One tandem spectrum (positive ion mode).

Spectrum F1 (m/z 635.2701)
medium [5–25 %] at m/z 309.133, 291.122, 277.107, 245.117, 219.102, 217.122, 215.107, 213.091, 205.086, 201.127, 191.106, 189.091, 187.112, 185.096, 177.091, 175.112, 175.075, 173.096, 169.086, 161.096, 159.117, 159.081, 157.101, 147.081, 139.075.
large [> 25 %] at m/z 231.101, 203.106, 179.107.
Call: By mass alone: 159.117 C12H15+, 157.101 C12H13+. RT 127 s.

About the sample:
Sample origin: Euphorbiaceae
Mass spectrometer: Q-Exactive Plus
Preparation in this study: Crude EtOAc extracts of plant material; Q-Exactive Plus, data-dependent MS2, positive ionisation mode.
Method: Q-Exactive Plus, ddMS2, positive mode
Setting: New Caledonia
Material: plant crude extract
Extract: ethyl acetate
Title: New Caledonian Euphorbiaceae part1
MassIVE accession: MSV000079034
